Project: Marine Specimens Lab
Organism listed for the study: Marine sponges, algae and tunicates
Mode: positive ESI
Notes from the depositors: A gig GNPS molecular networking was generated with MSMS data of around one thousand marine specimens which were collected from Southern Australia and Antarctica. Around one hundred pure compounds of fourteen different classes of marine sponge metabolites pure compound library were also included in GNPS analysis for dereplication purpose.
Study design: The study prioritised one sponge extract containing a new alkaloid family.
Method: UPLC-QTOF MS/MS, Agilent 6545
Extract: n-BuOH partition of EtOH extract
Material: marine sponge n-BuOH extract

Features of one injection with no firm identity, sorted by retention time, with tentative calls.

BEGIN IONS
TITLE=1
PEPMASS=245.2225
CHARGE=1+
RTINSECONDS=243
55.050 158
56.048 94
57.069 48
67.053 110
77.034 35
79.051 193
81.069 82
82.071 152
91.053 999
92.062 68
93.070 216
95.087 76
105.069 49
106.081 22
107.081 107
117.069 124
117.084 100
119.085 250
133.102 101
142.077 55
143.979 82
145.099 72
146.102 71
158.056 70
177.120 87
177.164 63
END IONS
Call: By mass alone: 56.048 C3H6N+. Tentative formulas, best first: C13H29N2O2+, score 0.10. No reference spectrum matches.

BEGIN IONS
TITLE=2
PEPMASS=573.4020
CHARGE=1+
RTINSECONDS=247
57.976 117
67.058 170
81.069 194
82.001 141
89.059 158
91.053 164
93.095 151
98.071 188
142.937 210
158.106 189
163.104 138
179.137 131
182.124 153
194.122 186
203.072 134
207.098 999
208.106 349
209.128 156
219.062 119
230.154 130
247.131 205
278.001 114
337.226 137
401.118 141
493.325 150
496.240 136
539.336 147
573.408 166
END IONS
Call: By mass alone: 89.059 C4H9O2+. Commonly read as 89.059 (polyethylene glycol unit), though other structures fit. No confident formula. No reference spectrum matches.

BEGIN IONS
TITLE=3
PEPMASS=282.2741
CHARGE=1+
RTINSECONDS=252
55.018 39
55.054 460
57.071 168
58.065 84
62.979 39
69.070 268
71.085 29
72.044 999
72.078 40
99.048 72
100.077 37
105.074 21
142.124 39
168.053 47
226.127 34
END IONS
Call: By mass alone: 72.044 C3H6NO+, 69.070 C5H9+, 58.065 C3H8N+, 57.071 C4H9+, 55.054 C4H7+. No confident formula. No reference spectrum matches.

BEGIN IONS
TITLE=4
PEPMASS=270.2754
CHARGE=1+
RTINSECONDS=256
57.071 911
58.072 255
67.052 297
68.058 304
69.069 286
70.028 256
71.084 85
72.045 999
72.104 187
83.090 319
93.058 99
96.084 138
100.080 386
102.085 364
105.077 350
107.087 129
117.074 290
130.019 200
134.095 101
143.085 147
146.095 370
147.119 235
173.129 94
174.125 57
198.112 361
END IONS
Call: By mass alone: 71.084 C5H11+, 70.028 C3H4NO+, 69.069 C5H9+, 57.071 C4H9+. No confident formula. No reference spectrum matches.

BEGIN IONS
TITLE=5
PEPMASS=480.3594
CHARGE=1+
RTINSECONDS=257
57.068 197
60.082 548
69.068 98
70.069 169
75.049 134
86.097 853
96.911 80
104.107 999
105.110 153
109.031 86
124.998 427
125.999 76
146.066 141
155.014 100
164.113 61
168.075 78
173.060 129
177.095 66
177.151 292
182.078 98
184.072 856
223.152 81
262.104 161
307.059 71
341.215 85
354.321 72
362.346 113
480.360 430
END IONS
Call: By mass alone: 104.107 C5H14NO+, 86.097 C5H12N+, 60.082 C3H10N+. Commonly read as 104.107 (choline), though other structures fit. No confident formula. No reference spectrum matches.

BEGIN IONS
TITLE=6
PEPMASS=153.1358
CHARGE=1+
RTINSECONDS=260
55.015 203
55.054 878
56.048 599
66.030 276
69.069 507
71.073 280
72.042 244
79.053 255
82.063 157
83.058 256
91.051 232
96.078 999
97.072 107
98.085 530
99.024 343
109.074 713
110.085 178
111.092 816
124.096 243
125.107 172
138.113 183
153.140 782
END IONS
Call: By mass alone: 69.069 C5H9+, 56.048 C3H6N+. No confident formula. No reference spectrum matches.

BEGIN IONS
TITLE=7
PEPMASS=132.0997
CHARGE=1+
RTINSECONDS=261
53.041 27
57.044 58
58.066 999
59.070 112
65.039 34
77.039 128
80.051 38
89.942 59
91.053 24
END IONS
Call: By mass alone: 58.066 C3H8N+, 57.044 C2H5N2+. No confident formula. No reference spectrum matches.

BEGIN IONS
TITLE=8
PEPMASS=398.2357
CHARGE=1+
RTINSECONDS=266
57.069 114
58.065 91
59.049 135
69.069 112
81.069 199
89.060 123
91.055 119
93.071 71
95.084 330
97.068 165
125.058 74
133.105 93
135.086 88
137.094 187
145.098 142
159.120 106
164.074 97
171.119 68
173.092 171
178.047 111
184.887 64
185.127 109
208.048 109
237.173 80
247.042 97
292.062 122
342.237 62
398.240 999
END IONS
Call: Ion formula probably C17H36NO9+. The call may need more than this one scan.

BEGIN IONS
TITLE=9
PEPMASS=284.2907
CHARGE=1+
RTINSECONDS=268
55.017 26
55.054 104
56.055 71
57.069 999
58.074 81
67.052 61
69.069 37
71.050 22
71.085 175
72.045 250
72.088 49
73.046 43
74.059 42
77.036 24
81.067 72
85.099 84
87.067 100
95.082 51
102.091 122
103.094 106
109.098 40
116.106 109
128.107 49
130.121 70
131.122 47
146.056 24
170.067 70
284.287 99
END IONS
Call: By mass alone: 72.045 C3H6NO+, 71.085 C5H11+, 57.069 C4H9+, 55.054 C4H7+. No confident formula. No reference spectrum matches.

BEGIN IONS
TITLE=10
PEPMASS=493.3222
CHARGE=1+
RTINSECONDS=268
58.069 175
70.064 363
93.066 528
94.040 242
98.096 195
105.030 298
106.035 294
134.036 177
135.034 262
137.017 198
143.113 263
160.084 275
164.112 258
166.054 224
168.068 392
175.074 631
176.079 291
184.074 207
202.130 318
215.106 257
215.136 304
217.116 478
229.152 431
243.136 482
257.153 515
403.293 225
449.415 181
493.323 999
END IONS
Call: By mass alone: 98.096 C6H12N+, 70.064 C4H8N+. Commonly read as 70.064 (proline immonium), though other structures fit. No confident formula. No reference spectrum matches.

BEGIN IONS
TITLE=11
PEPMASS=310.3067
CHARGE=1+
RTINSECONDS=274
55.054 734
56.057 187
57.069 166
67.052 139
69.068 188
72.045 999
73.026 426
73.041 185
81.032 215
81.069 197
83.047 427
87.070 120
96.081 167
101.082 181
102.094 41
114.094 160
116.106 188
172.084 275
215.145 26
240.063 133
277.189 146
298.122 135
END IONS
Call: By mass alone: 96.081 C6H10N+, 73.041 C2H5N2O+, 72.045 C3H6NO+, 57.069 C4H9+, 55.054 C4H7+. No confident formula. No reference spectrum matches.

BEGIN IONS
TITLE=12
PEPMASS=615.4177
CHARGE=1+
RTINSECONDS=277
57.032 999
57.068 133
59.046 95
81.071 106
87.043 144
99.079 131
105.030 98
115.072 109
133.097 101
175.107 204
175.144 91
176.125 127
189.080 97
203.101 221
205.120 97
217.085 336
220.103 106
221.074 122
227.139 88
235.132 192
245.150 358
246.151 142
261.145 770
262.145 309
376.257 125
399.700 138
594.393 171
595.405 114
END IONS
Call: By mass alone: 87.043 C4H7O2+, 81.071 C6H9+, 57.032 C3H5O+. No confident formula. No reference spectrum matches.

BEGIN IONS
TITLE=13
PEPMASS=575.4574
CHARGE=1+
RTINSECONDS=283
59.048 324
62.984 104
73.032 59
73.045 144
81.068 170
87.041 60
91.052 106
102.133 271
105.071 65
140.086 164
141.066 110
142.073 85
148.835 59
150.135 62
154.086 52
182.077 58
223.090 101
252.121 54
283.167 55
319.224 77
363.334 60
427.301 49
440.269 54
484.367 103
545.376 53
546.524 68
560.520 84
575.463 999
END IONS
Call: By mass alone: 105.071 C8H9+, 59.048 C3H7O+. No confident formula. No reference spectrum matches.

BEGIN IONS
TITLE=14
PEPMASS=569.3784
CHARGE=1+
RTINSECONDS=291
57.034 228 C3H5O+
71.083 179
90.979 66
112.088 85
117.090 41 C6H13O2+
130.981 32 C4H3O3S+
141.067 209
167.145 81
175.165 42
192.075 82
215.141 48
238.121 37
262.174 82
330.185 62
345.159 80
401.188 158
403.963 70
409.388 56 C27H53S+
410.319 26
515.319 52
525.374 9
569.385 999 precursor
END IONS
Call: C30H58NaO6S+; most likely C30H58O6S as [M+Na]+. No structure assigned. This ion alone may not settle the call.

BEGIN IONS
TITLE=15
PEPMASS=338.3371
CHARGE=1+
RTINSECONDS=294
53.038 96 C4H5+
55.055 557 C4H7+
57.069 999 C4H9+
60.080 75 C3H10N+
62.987 134
67.057 172
69.070 523 C5H9+
70.072 98
71.051 136 C4H7O+
71.084 136 C5H11+
72.045 379 C3H6NO+
79.055 219 C6H7+
81.072 195
83.048 233 C5H7O+
83.086 299 C6H11+
85.064 109 C5H9O+
85.102 144 C6H13+
93.068 237
95.080 78
97.064 131 C6H9O+
107.085 151 C8H11+
114.128 57 C7H16N+
135.115 87 C10H15+
163.140 88
187.080 111
202.092 50
229.925 61
296.321 51
END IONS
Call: C22H44NO+; most likely C22H43NO as [M+H]+. No structure assigned.

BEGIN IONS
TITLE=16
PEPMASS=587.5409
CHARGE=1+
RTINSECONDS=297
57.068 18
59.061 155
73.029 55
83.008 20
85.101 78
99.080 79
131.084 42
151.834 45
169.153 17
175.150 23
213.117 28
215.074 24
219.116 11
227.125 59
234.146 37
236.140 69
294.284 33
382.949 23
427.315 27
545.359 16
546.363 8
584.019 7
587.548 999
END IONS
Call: By mass alone: 85.101 C6H13+, 73.029 C3H5O2+, 59.061 C2H7N2+. No confident formula. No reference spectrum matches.

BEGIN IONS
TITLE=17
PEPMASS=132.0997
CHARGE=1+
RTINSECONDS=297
51.021 343 C4H3+ (C2H11NO2 lost)
58.066 999 C3H8N+ (C3H6O2 lost)
59.071 238
65.039 143 C5H5+ (CH9NO2 lost)
68.979 131
73.026 103
100.940 39
103.053 109
116.062 80
END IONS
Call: C6H14NO2+; most likely C6H13NO2 as [M+H]+. No structure assigned.

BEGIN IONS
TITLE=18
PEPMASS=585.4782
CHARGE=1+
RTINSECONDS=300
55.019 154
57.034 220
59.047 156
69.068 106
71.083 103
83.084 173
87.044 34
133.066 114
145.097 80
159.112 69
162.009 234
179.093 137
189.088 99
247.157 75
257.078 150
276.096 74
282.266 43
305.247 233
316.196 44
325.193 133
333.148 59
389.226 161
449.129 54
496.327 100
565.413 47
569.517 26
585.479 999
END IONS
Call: By mass alone: 87.044 C4H7O2+, 83.084 C6H11+, 57.034 C3H5O+, 55.019 C3H3O+. No confident formula. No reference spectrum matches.

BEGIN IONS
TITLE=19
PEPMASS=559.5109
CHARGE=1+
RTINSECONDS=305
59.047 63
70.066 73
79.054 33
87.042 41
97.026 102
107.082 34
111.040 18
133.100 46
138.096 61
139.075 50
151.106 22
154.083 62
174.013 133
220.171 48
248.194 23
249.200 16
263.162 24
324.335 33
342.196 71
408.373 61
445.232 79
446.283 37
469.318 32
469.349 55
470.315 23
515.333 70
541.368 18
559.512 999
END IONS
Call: By mass alone: 151.106 C5H15N2O3+, 79.054 C6H7+, 70.066 C4H8N+. Commonly read as 70.066 (proline immonium), though other structures fit. No confident formula. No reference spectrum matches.
